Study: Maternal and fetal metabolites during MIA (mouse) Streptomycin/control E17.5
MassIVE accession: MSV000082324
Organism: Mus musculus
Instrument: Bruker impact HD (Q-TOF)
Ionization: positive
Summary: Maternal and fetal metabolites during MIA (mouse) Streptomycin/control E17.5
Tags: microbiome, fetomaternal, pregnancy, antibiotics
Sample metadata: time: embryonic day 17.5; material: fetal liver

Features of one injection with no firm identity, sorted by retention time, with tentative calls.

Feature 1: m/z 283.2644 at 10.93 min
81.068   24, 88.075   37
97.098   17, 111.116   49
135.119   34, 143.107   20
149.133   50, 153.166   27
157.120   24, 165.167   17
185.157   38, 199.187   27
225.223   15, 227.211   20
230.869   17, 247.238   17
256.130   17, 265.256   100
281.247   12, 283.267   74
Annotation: Low-mass fragments fit 111.116 C8H15+. No confident formula. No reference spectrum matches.

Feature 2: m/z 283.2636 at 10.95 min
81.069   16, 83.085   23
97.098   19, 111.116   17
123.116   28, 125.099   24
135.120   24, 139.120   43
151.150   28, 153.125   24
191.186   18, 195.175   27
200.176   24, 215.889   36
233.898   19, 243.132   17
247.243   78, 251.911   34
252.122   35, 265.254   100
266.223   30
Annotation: Ion C18H35O2+, likely [M+H]+ of C18H34O2; structure open.

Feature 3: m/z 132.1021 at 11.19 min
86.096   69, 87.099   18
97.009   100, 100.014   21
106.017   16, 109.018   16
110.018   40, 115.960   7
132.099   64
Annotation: Mass differences fit CH2O2 to 86.096. Low-mass fragments fit 86.096 C5H12N+. Often a marker: 86.096 (leucine or isoleucine immonium); isomers are possible. No confident formula. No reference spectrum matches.

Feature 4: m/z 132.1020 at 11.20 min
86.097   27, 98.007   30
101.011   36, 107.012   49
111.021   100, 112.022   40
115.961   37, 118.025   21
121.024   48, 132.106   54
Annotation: Mass differences fit CH2O2 to 86.097. Low-mass fragments fit 86.097 C5H12N+. Often a marker: 86.097 (leucine or isoleucine immonium); isomers are possible. No confident formula. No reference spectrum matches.

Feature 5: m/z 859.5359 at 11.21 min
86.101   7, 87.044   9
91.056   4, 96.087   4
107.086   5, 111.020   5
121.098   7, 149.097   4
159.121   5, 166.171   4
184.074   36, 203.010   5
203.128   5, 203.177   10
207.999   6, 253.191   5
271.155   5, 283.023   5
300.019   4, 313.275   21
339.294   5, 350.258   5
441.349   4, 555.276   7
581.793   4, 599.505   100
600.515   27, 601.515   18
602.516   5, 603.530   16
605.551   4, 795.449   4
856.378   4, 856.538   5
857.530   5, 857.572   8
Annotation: Low-mass fragments fit 107.086 C8H11+, 87.044 C4H7O2+. No confident formula. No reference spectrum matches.

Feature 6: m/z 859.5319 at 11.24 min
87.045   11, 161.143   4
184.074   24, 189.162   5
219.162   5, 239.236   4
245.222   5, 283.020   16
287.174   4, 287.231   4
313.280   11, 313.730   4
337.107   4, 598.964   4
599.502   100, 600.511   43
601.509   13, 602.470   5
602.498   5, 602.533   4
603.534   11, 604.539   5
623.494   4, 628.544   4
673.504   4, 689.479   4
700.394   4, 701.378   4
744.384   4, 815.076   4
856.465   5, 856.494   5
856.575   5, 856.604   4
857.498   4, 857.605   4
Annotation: Ion C45H80O13P+, likely [M+H]+ of C45H79O13P; structure open. Class: Glycerophospholipids. Confidence 0.75.
Peaks: 87.045 C4H7O2+ | 189.162 C14H21+ | 239.236 C16H31O+ | 283.020 C8H12O9P+ | 599.502 C39H67O4+ | 603.534 C39H71O4+

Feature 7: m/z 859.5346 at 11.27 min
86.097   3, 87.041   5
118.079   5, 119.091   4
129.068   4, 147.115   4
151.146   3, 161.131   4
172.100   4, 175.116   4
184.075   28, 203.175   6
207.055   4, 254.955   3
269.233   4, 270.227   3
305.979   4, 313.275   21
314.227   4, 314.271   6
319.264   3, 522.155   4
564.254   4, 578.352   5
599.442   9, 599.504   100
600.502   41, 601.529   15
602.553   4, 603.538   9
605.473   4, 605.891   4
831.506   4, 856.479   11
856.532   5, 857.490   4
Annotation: Ion C45H80O13P+, likely [M+H]+ of C45H79O13P; structure open. Class: Glycerophospholipids. Confidence 0.75.
Peaks: 161.131 C12H17+ | 313.275 C19H37O3+ | 599.442 C34H64O6P+ | 599.504 C39H67O4+ | 603.538 C39H71O4+

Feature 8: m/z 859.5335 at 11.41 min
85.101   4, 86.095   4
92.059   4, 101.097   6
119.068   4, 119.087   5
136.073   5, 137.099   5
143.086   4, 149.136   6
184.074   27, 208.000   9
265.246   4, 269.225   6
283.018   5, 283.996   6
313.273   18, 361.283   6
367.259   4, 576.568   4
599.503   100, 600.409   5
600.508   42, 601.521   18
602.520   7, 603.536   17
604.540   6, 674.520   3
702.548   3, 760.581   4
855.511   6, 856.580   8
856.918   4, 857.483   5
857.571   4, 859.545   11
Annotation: Ion C45H80O13P+, likely [M+H]+ of C45H79O13P; structure open. Confidence 0.75.
Peaks: 85.101 C6H13+ | 101.097 C6H13O+ | 269.225 C20H29+ | 313.273 C19H37O3+ | 367.259 C18H40O5P+ | 599.503 C39H67O4+ | 601.521 C39H69O4+ | 603.536 C39H71O4+

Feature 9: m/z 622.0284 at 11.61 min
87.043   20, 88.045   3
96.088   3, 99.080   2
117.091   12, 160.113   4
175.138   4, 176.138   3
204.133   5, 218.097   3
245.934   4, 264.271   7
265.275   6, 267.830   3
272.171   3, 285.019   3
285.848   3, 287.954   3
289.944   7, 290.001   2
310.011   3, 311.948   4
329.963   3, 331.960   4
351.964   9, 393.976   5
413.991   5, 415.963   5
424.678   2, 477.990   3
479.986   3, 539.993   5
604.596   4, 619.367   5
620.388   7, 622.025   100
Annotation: Low-mass fragments fit 160.113 C11H14N+, 87.043 C4H7O2+. No confident formula. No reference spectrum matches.

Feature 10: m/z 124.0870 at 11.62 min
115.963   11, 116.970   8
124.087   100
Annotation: Best ion formula, uncertain: C6H10N3+. A better scan would help confirm this.

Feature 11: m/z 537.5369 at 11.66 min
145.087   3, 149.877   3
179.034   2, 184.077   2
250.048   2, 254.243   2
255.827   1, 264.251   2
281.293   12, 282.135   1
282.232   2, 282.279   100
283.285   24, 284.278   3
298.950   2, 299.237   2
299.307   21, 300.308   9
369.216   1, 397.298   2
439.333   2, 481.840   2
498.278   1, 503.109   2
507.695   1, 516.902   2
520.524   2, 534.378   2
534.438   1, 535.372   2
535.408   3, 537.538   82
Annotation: Tentatively N-[2-(hexadecanoylamino)ethyl]hexadecanamide, CCCCCCCCCCCCCCCC(=O)NCCNC(=O)CCCCCCCCCCCCCCC or a related isomer (C34H68N2O2, [M+H]+). Class: Fatty Acyls. Confidence 0.50.
Ranked candidates for C34H68N2O2 [M+H]+: N-[2-(hexadecanoylamino)ethyl]hexadecanamide, CCCCCCCCCCCCCCCC(=O)NCCNC(=O)CCCCCCCCCCCCCCC: 39% | none of these: 61%
Peaks: 281.293 C18H37N2+ | 282.279 C18H36NO+ | 299.307 C18H39N2O+ | 537.538 C34H69N2O2+ precursor

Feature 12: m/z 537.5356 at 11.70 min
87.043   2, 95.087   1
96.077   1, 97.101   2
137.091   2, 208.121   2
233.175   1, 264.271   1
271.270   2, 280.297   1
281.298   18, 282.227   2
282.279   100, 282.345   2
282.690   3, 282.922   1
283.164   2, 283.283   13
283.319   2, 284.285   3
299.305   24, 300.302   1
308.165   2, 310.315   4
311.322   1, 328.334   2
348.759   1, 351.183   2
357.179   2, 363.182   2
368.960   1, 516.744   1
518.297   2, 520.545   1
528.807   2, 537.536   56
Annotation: Tentatively N-[2-(hexadecanoylamino)ethyl]hexadecanamide, CCCCCCCCCCCCCCCC(=O)NCCNC(=O)CCCCCCCCCCCCCCC or a related isomer (C34H68N2O2, [M+H]+). A better scan would help confirm this. Confidence 0.70.
Ranked candidates for C34H68N2O2 [M+H]+: N-[2-(hexadecanoylamino)ethyl]hexadecanamide, CCCCCCCCCCCCCCCC(=O)NCCNC(=O)CCCCCCCCCCCCCCC: 70% | none of these: 30%
Peaks: 282.279 C18H36NO+ | 299.305 C18H39N2O+ | 537.536 C34H69N2O2+ precursor

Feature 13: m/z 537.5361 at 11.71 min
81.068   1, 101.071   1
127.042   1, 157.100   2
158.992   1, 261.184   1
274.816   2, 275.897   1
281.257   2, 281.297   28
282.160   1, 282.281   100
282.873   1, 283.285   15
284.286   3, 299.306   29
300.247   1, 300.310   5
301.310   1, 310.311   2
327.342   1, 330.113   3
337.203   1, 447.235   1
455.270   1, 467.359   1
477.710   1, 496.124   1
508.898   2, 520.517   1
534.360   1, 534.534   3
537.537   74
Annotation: Composition C34H69N2O2+; not identified further. A better scan would help confirm this.

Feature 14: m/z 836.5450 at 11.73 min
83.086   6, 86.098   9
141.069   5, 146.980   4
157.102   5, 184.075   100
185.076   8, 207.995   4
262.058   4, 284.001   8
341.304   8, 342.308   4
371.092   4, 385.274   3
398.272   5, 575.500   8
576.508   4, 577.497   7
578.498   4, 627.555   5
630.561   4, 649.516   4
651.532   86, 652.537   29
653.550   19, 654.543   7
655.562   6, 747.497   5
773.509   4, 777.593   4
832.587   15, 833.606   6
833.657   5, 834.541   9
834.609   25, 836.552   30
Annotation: Ion C46H79NO10P+, likely [M+H]+ of C46H78NO10P; structure open.

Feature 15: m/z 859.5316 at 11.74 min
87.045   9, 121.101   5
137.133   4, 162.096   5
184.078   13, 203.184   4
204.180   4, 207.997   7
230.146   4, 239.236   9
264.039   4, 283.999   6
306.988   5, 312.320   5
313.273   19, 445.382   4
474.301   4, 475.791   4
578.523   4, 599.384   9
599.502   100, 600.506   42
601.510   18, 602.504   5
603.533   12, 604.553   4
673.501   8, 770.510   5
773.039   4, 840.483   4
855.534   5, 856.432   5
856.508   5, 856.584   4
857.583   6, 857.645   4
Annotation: Ion C45H80O13P+, likely [M+H]+ of C45H79O13P; structure open. Confidence 0.75.
Peaks: 87.045 C4H7O2+ | 121.101 C9H13+ | 239.236 C16H31O+ | 313.273 C19H37O3+ | 599.502 C39H67O4+ | 603.533 C39H71O4+
